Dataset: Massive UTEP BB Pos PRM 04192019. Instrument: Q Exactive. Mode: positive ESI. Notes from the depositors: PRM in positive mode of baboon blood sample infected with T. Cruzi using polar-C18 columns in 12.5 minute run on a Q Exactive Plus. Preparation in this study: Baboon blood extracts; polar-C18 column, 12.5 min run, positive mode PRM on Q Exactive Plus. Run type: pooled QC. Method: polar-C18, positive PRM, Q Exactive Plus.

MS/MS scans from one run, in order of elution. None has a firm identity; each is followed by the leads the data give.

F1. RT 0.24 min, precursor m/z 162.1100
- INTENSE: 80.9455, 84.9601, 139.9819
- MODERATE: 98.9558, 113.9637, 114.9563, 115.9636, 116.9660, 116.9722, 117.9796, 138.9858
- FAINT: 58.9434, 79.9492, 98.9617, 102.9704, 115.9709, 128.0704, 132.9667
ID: Reads as inorganic or metal-containing ion.

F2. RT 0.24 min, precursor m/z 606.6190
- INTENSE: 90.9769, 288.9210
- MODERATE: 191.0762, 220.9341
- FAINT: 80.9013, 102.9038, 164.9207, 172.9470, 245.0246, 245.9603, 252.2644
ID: Reads as inorganic or metal-containing ion. A better scan would help confirm this.

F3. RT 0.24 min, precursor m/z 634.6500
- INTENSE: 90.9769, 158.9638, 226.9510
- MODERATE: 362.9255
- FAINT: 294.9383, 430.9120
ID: Reads as inorganic or metal-containing ion.

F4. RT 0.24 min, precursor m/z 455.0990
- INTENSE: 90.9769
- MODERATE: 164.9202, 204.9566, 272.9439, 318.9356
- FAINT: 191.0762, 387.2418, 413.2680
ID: Reads as inorganic or metal-containing ion.

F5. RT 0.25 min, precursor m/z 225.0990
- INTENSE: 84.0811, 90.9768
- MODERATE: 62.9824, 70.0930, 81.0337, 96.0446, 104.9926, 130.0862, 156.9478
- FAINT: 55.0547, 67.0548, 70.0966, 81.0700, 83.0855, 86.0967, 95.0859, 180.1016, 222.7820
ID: Reads as inorganic or metal-containing ion. A better scan would help confirm this.

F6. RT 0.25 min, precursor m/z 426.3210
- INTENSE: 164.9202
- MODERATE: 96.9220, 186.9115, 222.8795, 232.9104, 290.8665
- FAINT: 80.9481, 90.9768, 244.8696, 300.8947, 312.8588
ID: Best ion formula, uncertain: C24H44NO5+. Some main peaks are unassigned, so the spectrum may be mixed.

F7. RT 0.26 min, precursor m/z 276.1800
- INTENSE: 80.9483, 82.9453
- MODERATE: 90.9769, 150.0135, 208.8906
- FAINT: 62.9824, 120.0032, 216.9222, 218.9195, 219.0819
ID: Reads as inorganic or metal-containing ion. A better scan would help confirm this.

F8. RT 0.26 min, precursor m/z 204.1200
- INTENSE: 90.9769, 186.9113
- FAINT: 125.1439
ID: Reads as inorganic or metal-containing ion. A better scan would help confirm this.

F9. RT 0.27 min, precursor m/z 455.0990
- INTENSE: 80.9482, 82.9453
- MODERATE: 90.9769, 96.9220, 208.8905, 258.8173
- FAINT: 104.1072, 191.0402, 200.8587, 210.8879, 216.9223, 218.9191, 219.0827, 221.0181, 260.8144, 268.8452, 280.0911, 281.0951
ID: Reads as inorganic or metal-containing ion.

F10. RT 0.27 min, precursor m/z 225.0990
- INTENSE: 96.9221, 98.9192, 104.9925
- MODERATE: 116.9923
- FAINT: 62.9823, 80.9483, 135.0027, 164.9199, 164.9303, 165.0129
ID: Reads as inorganic or metal-containing ion. A better scan would help confirm this.

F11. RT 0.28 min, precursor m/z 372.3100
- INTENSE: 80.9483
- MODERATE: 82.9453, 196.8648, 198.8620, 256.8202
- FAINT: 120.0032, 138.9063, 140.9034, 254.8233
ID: Best ion formula, uncertain: C21H42NO4+. A better scan would help confirm this. Some main peaks are unassigned, so the spectrum may be mixed.

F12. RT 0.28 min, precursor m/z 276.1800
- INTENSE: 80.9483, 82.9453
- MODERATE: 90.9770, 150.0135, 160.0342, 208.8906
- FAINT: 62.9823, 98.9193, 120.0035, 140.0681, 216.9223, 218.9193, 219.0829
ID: Reads as inorganic or metal-containing ion. A better scan would help confirm this.

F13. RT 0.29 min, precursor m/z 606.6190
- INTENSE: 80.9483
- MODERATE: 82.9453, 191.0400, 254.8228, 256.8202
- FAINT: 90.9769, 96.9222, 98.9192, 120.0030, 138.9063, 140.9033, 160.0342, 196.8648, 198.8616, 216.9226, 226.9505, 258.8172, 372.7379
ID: Reads as inorganic or metal-containing ion.

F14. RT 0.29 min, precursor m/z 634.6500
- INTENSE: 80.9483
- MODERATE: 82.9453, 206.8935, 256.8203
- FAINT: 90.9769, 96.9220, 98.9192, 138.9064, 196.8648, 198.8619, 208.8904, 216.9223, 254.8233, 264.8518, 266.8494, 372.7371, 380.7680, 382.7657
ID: Reads as inorganic or metal-containing ion.

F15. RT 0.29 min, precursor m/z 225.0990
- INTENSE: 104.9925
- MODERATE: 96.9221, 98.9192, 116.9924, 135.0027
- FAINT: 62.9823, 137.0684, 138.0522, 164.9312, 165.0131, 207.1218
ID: Reads as inorganic or metal-containing ion. A better scan would help confirm this.

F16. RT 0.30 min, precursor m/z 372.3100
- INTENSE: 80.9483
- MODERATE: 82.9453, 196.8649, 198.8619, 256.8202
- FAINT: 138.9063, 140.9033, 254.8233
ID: Best ion formula, uncertain: C21H42NO4+. A better scan would help confirm this. Some main peaks are unassigned, so the spectrum may be mixed.

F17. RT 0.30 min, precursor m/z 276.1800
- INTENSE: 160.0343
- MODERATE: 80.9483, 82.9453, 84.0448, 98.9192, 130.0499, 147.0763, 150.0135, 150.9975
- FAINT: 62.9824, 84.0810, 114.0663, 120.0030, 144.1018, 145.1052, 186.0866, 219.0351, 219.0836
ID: Reads as inorganic or metal-containing ion. A better scan would help confirm this.

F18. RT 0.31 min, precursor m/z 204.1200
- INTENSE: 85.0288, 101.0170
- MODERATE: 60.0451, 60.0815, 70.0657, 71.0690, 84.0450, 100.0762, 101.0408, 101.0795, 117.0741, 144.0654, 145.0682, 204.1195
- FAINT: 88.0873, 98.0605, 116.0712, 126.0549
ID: Reads as inorganic or metal-containing ion. A better scan would help confirm this.

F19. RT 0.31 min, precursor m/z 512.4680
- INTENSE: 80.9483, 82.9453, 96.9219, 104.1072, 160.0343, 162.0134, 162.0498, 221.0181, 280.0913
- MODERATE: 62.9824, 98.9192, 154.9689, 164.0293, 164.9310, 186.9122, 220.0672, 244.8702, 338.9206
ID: By mass alone: 104.1072 C5H14NO+. Possible markers: 104.1072 (choline). No formula scored well. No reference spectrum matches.

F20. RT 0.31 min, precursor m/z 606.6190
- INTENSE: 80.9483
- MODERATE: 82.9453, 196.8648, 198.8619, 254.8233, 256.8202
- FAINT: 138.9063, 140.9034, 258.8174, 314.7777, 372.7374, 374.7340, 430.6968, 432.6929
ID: Reads as inorganic or metal-containing ion.

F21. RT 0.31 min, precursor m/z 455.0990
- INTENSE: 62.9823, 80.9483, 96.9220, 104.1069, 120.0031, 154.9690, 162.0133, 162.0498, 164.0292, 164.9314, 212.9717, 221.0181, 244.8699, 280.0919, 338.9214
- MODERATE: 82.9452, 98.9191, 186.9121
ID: Reads as inorganic or metal-containing ion. A better scan would help confirm this.

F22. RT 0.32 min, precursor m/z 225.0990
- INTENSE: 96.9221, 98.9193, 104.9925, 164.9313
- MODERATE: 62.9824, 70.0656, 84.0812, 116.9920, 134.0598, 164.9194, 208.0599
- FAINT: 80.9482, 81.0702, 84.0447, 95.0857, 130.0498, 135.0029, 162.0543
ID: Reads as inorganic or metal-containing ion. A better scan would help confirm this.

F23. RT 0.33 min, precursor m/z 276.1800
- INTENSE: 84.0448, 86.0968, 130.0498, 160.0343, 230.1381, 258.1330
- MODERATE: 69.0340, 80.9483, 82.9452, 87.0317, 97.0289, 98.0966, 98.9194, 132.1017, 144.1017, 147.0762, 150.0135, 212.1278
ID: Reads as inorganic or metal-containing ion. A better scan would help confirm this.

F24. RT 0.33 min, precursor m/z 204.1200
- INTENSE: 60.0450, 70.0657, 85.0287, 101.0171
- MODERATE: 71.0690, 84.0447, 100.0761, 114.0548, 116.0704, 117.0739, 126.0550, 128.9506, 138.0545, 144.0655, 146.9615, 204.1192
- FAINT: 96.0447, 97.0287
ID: Reads as inorganic or metal-containing ion. A better scan would help confirm this.

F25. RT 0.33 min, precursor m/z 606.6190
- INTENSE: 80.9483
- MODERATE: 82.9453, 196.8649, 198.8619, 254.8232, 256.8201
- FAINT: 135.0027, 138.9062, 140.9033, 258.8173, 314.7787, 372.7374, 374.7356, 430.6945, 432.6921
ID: Reads as inorganic or metal-containing ion.
